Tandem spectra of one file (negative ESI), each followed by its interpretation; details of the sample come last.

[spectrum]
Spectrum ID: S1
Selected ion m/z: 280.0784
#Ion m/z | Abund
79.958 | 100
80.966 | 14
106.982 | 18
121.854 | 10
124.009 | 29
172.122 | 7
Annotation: Likely calcium adduct ion: CaC13H19NOCl-. (p = 0.52) The spectrum may be mixed. It comes off at 369 s. Collision energy 53.

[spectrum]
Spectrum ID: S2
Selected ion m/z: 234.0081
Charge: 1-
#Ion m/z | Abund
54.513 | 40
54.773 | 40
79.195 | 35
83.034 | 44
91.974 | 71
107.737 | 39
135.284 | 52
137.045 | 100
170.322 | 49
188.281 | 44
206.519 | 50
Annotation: Ion formula probably C7H8NO6S-. This scan alone may not settle the call. Much of the strong signal is not assigned to this ion. It comes off at 369 s. Collision energy 53.

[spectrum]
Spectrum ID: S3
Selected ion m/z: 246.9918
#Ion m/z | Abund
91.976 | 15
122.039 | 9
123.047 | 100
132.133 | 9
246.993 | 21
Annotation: The ion is C8H7O7S-. This scan alone may not settle the call. Much of the strong signal is not assigned to this ion. It comes off at 372 s. Collision energy 53.

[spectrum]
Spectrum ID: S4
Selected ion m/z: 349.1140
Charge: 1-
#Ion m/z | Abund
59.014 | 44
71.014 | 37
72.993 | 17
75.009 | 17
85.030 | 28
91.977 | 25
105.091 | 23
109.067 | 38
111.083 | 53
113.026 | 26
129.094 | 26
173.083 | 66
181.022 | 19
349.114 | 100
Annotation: Ion formula probably C14H21O10-. (p = 0.65). It comes off at 375 s. Collision energy 53.
Structure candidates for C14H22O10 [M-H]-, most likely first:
O=C(O)CCCCCCC(=O)OC1OC(C(=O)O)C(O)C(O)C1O (in silico) (13%)
other (87%)
Fragment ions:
m/z 59.014 C2H3O2-
m/z 71.014 C3H3O2-
m/z 72.993 C2HO3-
m/z 75.009 C2H3O3-
m/z 85.030 C4H5O2-
m/z 109.067 C7H9O-
m/z 111.083 C7H11O-
m/z 113.026 C5H5O3-
m/z 173.083 C8H13O4-
m/z 349.114 C14H21O10- (precursor)

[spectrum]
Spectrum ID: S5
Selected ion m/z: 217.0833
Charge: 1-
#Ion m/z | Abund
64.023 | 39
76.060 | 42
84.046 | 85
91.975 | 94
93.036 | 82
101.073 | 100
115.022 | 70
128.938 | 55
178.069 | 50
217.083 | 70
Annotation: Tentatively N-lactoylglutamine, CC(O)C(=O)NC(CCC(N)=O)C(=O)O (C8H14N2O5, [M-H]-). Class: Carboxylic acids and derivatives. This scan alone may not settle the call. (p = 0.60). It comes off at 378 s. Collision energy 53.
Structure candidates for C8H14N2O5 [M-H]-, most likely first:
N-lactoylglutamine, CC(O)C(=O)NC(CCC(N)=O)C(=O)O (60%)
other (40%)
Fragment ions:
m/z 84.046 C4H6NO-
m/z 93.036 C6H5O-
m/z 101.073 C4H9N2O-
m/z 217.083 C8H13N2O5- (precursor)

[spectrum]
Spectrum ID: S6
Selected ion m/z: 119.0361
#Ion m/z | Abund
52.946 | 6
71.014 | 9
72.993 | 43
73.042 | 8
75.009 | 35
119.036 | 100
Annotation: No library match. No formula scored well. It comes off at 381 s. Collision energy 53.

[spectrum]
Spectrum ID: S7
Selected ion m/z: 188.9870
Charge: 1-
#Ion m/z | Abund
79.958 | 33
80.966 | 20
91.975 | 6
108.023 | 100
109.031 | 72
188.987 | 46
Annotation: The ion is C6H5O5S-. It comes off at 381 s. Collision energy 53.

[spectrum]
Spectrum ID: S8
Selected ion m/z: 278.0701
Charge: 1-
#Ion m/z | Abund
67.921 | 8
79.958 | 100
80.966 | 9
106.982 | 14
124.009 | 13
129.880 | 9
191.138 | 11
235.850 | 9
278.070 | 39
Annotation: Ion formula probably C10H16NO6S-. (p = 0.64). It comes off at 382 s. Collision energy 53.
Fragment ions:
m/z 80.966 HO3S-
m/z 106.982 C2H3O3S-
m/z 278.070 C10H16NO6S- (precursor)

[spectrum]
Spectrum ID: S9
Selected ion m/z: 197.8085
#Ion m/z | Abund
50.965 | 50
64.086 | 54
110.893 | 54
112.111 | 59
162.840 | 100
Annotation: Likely inorganic or metal-containing ion. (p = 0.65). It comes off at 382 s. Collision energy 53.

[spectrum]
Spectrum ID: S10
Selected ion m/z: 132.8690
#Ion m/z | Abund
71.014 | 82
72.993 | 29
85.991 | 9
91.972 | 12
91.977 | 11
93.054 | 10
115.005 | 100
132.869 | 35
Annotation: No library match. No formula scored well. The spectrum may be mixed. It comes off at 382 s. Collision energy 53.

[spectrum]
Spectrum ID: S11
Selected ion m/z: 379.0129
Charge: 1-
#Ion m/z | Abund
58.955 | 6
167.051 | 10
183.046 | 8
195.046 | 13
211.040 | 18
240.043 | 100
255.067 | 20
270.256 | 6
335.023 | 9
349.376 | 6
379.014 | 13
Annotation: Ion C16H11O9S-, likely [M-H]- of C16H12O9S; structure open. (p = 0.79). It comes off at 385 s. Collision energy 53.
Fragment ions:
m/z 167.051 C12H7O-
m/z 183.046 C12H7O2-
m/z 195.046 C13H7O2-
m/z 211.040 C13H7O3-
m/z 240.043 C14H8O4-•
m/z 255.067 C15H11O4-
m/z 335.023 C15H11O7S- loss of CO2
m/z 379.014 C16H11O9S- (precursor)

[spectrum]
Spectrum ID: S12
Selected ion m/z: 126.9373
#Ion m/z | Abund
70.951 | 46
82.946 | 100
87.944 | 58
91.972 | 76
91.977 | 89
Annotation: Likely inorganic or metal-containing ion. (p = 0.65). It comes off at 385 s. Collision energy 53.

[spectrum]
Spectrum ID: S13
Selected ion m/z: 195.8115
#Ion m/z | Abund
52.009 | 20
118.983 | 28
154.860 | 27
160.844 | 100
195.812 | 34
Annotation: Likely inorganic or metal-containing ion. (p = 0.65). It comes off at 385 s. Collision energy 53.

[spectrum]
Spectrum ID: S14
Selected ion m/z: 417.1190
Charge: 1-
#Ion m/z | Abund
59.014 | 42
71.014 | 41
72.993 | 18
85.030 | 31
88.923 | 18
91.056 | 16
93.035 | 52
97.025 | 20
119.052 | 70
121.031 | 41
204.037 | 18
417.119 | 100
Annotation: Ion formula probably C21H21O9-. (p = 0.57). It comes off at 388 s. Collision energy 53.
Structure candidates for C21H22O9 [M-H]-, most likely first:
Equol 7-O-glucuronide, O=C(O)C1OC(Oc2ccc3c(c2)OCC(c2ccc(O)cc2)C3)C(O)C(O)C1O (24%)
other (76%)
Fragment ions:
m/z 59.014 C2H3O2-
m/z 71.014 C3H3O2-
m/z 72.993 C2HO3-
m/z 85.030 C4H5O2-
m/z 91.056 C7H7-
m/z 93.035 C6H5O-
m/z 121.031 C7H5O2-
m/z 417.119 C21H21O9- (precursor)

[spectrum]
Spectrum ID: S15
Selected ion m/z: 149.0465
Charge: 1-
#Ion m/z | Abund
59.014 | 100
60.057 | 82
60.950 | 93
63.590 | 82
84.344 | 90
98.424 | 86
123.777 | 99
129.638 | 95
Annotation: Ion formula probably C6H5N4O-. Much of the strong signal is not assigned to this ion. It comes off at 389 s. Collision energy 53.

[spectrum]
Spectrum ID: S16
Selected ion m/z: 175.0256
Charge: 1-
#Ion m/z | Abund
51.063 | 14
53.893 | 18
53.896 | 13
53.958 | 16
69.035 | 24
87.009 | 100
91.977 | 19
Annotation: The ion at 87.009 would be the monomer if this is a proton-bound dimer. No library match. No formula scored well. It comes off at 391 s. Collision energy 53.

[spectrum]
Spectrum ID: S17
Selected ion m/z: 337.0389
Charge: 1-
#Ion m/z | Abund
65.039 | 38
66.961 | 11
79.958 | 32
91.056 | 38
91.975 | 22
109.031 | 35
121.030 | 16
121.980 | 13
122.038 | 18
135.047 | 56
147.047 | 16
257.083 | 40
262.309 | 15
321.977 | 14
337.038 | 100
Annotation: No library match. No formula scored well. Precursor loses SO3 to 257.083. It comes off at 395 s. Collision energy 53.

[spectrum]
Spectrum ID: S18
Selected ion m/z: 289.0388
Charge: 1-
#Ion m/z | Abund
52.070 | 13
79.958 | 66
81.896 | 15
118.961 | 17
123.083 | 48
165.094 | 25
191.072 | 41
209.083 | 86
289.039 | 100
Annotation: Ion C11H13O7S-, likely [M-H]- of C11H14O7S; structure open. (p = 0.79). It comes off at 398 s. Collision energy 53.
Fragment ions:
m/z 123.083 C8H11O-
m/z 165.094 C10H13O2-
m/z 191.072 C11H11O3- loss of H2O4S
m/z 209.083 C11H13O4- loss of SO3
m/z 289.039 C11H13O7S- (precursor)

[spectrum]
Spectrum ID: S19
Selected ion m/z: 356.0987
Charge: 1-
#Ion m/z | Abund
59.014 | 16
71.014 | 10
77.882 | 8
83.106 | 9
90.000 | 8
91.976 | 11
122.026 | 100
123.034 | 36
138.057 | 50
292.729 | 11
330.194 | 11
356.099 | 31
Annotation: Ion formula probably C15H18NO9-. It comes off at 398 s. Collision energy 53.

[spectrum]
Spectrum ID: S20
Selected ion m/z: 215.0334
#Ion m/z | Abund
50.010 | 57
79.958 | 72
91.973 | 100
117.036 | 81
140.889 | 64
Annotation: Likely inorganic or metal-containing ion. (p = 0.65). It comes off at 398 s. Collision energy 53.

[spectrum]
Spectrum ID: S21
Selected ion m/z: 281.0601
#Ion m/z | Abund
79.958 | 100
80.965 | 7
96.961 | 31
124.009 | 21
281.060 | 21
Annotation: Likely inorganic or metal-containing ion. (p = 0.80). It comes off at 398 s. Collision energy 53.

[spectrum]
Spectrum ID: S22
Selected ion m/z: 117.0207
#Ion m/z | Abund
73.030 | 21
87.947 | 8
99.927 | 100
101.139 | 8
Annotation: Likely inorganic or metal-containing ion. (p = 0.65) The spectrum may be mixed. It comes off at 399 s. Collision energy 53.

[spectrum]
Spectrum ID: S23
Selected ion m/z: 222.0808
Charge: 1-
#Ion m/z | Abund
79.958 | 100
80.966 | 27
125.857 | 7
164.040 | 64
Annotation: Likely calcium adduct ion: CaC10H16NO2-. (p = 0.73). It comes off at 402 s. Collision energy 53.

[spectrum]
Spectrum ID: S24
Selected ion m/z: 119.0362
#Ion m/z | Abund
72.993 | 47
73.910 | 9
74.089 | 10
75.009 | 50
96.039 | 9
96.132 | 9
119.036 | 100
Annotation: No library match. No formula scored well. It comes off at 404 s. Collision energy 53.

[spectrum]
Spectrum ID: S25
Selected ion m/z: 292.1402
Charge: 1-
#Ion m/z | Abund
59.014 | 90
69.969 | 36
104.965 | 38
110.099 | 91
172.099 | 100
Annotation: Ion formula probably C12H22NO7-. This scan alone may not settle the call. (p = 0.70). It comes off at 407 s. Collision energy 53.
Fragment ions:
m/z 59.014 C2H3O2-
m/z 172.099 C8H14NO3-

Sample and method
Species: Rattus norvegicus
Instrument: Thermo Q Exactive Orbitrap
Preparation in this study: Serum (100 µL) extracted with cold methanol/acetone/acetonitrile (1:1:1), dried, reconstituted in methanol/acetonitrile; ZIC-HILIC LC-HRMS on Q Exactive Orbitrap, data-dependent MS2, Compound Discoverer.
Sample: material: serum; dose: 15 mg/kg/day; treatment: fluoxetine; time: 3 weeks treatment; health: control (group housed)
Project: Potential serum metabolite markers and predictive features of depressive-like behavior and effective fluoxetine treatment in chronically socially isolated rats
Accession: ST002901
